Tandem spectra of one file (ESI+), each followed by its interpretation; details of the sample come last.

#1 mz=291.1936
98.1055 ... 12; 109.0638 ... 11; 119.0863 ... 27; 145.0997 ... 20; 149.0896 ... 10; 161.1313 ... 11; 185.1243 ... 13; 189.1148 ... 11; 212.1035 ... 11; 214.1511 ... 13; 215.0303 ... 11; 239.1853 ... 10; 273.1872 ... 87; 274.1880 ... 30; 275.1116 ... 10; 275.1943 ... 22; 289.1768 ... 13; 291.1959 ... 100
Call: Tentative composition C18H27O3+. Observed at 240 s.

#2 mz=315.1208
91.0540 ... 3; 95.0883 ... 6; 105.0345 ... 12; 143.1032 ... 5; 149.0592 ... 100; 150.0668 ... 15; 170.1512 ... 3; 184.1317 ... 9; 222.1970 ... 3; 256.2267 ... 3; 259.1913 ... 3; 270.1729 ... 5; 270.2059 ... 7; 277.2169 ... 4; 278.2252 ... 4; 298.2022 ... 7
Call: Tentative composition C18H19O5+. Observed at 241 s.
Peak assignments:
105.0345 C7H5O+
149.0592 C9H9O2+
Candidates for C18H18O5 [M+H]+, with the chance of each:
Diethylene glycol dibenzoate, O=C(OCCOCCOC(=O)c1ccccc1)c1ccccc1: 0.38
not listed: 0.62

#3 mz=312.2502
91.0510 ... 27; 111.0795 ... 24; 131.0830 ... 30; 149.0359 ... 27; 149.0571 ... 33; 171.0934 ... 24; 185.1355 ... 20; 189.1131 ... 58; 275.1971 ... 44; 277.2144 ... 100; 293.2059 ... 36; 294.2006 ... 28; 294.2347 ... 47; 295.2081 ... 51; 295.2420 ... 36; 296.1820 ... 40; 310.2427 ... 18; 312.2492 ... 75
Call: Mass differences fit H2O + NH3 to 277.2144. No confident formula. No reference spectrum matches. Observed at 244 s.

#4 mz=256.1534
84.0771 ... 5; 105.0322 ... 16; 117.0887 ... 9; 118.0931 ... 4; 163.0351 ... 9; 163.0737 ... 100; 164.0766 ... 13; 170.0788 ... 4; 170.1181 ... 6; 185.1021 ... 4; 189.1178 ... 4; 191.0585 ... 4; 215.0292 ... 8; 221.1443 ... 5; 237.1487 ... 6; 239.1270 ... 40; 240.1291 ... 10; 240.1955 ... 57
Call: Tentative composition C13H22NO4+. Observed at 245 s.
Peak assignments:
105.0322 C7H5O+
163.0737 C10H11O2+ loss of C3H11NO2
170.1181 C9H16NO2+ loss of C4H6O2
239.1270 C13H19O4+ loss of NH3

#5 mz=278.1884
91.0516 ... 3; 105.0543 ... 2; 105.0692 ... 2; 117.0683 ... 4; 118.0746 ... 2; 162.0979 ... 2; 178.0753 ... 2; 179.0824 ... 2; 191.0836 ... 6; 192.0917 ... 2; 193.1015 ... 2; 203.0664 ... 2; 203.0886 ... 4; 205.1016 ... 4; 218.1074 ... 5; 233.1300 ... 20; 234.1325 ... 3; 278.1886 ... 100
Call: Composition C20H24N+; not identified further. This scan alone may not settle the call. Observed at 247 s.

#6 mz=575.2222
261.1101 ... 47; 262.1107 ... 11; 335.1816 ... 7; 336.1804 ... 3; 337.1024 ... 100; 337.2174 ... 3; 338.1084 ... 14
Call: Tentative composition C31H36NaO9+. Observed at 247 s.
Peak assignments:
337.1024 C18H18NaO5+

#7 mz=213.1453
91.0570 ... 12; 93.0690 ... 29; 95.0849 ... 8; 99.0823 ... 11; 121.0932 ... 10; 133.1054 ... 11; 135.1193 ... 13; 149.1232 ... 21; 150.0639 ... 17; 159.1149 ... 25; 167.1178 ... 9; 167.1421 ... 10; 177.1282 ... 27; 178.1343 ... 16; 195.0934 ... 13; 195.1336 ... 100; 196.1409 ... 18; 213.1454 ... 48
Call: Composition C12H21O3+; not identified further. This scan alone may not settle the call. Observed at 249 s.

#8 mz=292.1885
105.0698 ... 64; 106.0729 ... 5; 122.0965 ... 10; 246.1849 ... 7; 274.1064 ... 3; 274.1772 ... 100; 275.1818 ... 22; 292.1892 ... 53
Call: Tentative composition C17H26NO3+. Observed at 250 s.

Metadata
Organism: Homo sapiens
Mass spectrometer: maXis
Sample: clinical group: deceased; material: skin swab; extract: 80% methanol; treatment: decomposition of donor body outdoors; method: reverse phase C18, positive ESI, maXis II
Data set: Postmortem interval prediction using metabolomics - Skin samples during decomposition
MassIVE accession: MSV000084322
